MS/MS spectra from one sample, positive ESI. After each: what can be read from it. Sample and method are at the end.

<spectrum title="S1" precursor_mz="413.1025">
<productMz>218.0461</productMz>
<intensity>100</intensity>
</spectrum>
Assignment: [2M+Na]+ of C6H13NO4S; a weak lead is MES, O=S(=O)(O)CCN1CCOCC1 or something close to it. Another ion of the same compound would help confirm this. Retention time: 6.3 min. Energy setting: 30.

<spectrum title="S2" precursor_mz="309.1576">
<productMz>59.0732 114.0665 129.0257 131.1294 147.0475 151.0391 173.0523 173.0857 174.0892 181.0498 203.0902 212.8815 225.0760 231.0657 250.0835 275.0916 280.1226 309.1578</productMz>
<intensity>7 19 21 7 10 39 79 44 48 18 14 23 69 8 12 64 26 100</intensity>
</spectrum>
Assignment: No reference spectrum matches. No confident formula. Precursor loses C3H9N to 250.0835. Low-mass fragments fit 131.1294 C5H15N4+, 114.0665 C4H8N3O+. Retention time: 6.3 min. Energy setting: 30.

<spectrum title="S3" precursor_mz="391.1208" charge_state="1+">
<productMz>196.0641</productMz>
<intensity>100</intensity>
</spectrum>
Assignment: Likely MES, O=S(=O)(O)CCN1CCOCC1 (C6H13NO4S, [2M+H]+). Another ion of the same compound would help confirm this. Retention time: 6.3 min. Energy setting: 30.

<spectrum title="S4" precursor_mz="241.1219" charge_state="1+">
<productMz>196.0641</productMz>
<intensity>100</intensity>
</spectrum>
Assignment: Ion formula C8H21N2O4S+; adduct and structure open. A better scan would help confirm this. Retention time: 6.3 min. Energy setting: 30.

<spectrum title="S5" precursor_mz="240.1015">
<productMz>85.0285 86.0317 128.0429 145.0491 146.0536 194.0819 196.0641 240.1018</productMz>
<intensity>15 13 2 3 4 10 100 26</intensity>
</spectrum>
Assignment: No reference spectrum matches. Ranked ion formulas (unconfirmed): C7H18N3O4S+, score 0.58. Top candidate: [M+H]+ of C7H17N3O4S. Low-mass fragments fit 85.0285 C4H5O2+. Retention time: 6.3 min. Energy setting: 30.

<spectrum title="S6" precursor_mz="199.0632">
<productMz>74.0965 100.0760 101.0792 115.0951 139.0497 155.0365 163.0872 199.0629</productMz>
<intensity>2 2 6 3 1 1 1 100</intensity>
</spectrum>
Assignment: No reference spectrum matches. No confident formula. The spectrum may be mixed. Retention time: 6.3 min. Energy setting: 30.

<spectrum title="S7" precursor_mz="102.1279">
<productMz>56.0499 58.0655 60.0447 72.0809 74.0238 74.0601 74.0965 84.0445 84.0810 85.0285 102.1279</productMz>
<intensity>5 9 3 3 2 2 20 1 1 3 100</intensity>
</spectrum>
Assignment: Assigned ions: 74.0965 C4H12N+, 72.0809 C4H10N+, 58.0655 C3H8N+. [M+H]+ of C6H15N; best candidate, uncertain: Triethylamine, CCN(CC)CC. Retention time: 6.4 min. Energy setting: 30.
Ranked candidates for C6H15N [M+H]+: Triethylamine, CCN(CC)CC 0.52; none of these 0.48

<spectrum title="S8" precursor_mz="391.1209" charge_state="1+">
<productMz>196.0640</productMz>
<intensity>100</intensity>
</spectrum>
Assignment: Likely MES, O=S(=O)(O)CCN1CCOCC1 (C6H13NO4S, [2M+H]+). Another ion of the same compound would help confirm this. Retention time: 6.4 min. Energy setting: 30.

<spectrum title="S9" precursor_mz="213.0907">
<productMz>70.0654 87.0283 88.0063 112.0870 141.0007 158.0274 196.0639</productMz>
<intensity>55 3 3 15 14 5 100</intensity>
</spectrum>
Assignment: Main product ions: 196.0639 C6H14NO4S+, 70.0654 C4H8N+. Best ion formula, uncertain: C6H17N2O4S+. Retention time: 6.4 min. Energy setting: 30.
Ranked candidates: MES, O=S(=O)(O)CCN1CCOCC1 as [M+NH4]+ 0.30; NCCC(O)CNCCS(=O)(=O)O as [M+H]+ (in silico) 0.05; NCCCNCC(O)CS(=O)(=O)O as [M+H]+ (in silico) 0.04; NCCN(CCO)CCS(=O)(=O)O as [M+H]+ (in silico) 0.03; none of these 0.58

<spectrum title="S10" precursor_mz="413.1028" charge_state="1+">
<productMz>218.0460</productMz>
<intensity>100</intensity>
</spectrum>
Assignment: [2M+Na]+ of C6H13NO4S; a weak lead is MES, O=S(=O)(O)CCN1CCOCC1 or something close to it. Another ion of the same compound would help confirm this. Retention time: 6.4 min. Energy setting: 30.

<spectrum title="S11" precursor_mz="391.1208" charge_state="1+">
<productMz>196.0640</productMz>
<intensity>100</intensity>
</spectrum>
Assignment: Likely MES, O=S(=O)(O)CCN1CCOCC1 (C6H13NO4S, [2M+H]+). Another ion of the same compound would help confirm this. Retention time: 6.4 min. Energy setting: 30.

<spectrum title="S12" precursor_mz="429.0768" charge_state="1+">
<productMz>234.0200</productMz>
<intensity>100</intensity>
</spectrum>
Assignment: Best ion formula, uncertain: C12H26KN2O8S2+. Another ion of the same compound would help confirm this. Retention time: 6.4 min. Energy setting: 30.

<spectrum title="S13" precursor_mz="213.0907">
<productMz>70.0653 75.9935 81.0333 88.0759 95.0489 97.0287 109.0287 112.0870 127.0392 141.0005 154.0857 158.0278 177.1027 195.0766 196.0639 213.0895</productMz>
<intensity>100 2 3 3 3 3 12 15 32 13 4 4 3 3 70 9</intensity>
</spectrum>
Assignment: Best ion formula, uncertain: C6H17N2O4S+. A better scan would help confirm this. Retention time: 6.4 min. Energy setting: 30.
Ranked candidates: MES, O=S(=O)(O)CCN1CCOCC1 as [M+NH4]+ 0.26; NCCC(O)CNCCS(=O)(=O)O as [M+H]+ (in silico) 0.03; NCCCNCC(O)CS(=O)(=O)O as [M+H]+ (in silico) 0.03; none of these 0.68

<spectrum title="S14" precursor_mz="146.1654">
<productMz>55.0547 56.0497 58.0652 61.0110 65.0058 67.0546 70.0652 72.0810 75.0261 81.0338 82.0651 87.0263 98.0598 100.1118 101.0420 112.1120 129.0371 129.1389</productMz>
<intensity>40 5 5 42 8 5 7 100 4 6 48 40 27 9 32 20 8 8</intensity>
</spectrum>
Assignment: Fragments: 100.1118 C6H14N+, 72.0810 C4H10N+, 55.0547 C4H7+. [M+H]+ of C7H19N3; probably spermidine, NCCCCNCCCN or a near isomer. The spectrum may be mixed. Retention time: 6.5 min. Energy setting: 30.

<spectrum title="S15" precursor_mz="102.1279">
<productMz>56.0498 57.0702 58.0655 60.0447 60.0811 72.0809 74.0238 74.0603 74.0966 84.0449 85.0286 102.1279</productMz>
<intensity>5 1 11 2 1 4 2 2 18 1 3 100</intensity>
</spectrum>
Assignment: C6H16N+; most likely C6H15N as [M+H]+. No structure assigned. Retention time: 6.5 min. Energy setting: 30.
Ranked candidates for C6H15N [M+H]+: Triethylamine, CCN(CC)CC 0.42; none of these 0.58

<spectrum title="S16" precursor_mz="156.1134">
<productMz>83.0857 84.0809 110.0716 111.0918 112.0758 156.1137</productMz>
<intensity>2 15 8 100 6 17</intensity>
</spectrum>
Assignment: C7H14N3O+; most likely C7H13N3O as [M+H]+. No structure assigned. Retention time: 6.5 min. Energy setting: 30.

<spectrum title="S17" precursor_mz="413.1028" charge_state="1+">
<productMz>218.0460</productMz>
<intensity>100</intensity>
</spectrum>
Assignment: [2M+Na]+ of C6H13NO4S; a weak lead is MES, O=S(=O)(O)CCN1CCOCC1 or something close to it. Another ion of the same compound would help confirm this. Retention time: 6.5 min. Energy setting: 30.

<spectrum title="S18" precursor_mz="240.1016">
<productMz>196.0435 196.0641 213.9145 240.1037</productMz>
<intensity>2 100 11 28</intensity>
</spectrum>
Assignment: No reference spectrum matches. Ranked ion formulas (unconfirmed): C7H18N3O4S+, score 0.59. Top candidate: [M+H]+ of C7H17N3O4S. Retention time: 6.5 min. Energy setting: 30.

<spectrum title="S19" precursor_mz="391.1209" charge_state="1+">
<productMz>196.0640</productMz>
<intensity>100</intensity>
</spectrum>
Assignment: Likely MES, O=S(=O)(O)CCN1CCOCC1 (C6H13NO4S, [2M+H]+). Another ion of the same compound would help confirm this. Retention time: 6.5 min. Energy setting: 30.

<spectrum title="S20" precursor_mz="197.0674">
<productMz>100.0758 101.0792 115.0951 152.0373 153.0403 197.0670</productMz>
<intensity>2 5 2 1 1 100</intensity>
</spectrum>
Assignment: Ion formula C6H14NO4S+; adduct and structure open. The selected precursor is its M+1 isotope peak. Retention time: 6.5 min. Energy setting: 30.

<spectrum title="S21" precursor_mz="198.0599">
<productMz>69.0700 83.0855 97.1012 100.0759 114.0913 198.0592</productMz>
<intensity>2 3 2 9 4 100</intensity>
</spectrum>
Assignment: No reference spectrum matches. No confident formula. Low-mass fragments fit 100.0759 C5H10NO+, 83.0855 C6H11+, 69.0700 C5H9+. The spectrum may be mixed. Retention time: 6.5 min. Energy setting: 30.

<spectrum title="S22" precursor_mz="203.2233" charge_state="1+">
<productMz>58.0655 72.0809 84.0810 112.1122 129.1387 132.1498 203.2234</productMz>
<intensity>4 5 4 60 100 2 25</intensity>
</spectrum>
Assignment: Fragments: 129.1387 C7H17N2+, 72.0809 C4H10N+. C10H27N4+; most likely C10H26N4 as [M+H]+. No structure assigned. Retention time: 6.5 min. Energy setting: 30.
Ranked candidates for C10H26N4 [M+H]+: Spermine, NCCCNCCCCNCCCN 0.30; none of these 0.70

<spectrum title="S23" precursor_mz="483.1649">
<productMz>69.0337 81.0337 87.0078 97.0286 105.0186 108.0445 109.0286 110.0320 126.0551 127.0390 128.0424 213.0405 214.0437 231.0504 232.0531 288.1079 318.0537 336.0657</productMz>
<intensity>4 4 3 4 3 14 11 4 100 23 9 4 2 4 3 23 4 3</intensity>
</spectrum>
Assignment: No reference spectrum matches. No confident formula. Low-mass fragments fit 127.0390 C6H7O3+, 126.0551 C6H8NO2+, 108.0445 C6H6NO+. Retention time: 6.5 min. Energy setting: 30.

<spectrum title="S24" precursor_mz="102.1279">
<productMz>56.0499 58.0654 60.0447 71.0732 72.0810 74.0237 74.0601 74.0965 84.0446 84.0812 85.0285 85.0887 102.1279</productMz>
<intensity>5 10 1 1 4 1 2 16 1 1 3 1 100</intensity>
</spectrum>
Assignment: [M+H]+ of C6H15N; best candidate, uncertain: Triethylamine, CCN(CC)CC. Retention time: 6.5 min. Energy setting: 30.
Ranked candidates for C6H15N [M+H]+: Triethylamine, CCN(CC)CC 0.52; none of these 0.48

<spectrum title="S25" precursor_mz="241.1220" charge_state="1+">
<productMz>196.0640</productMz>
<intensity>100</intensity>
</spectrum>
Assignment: Ion formula C8H21N2O4S+; adduct and structure open. A better scan would help confirm this. Retention time: 6.5 min. Energy setting: 30.

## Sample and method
Organism: Arabidopsis thaliana
Acquired on: Thermo Q Exactive HF hybrid Orbitrap
Method: HILIC amide, positive mode
Material: plant tissue
Dataset: Arabidopsis Nit1 knockout metabolomics
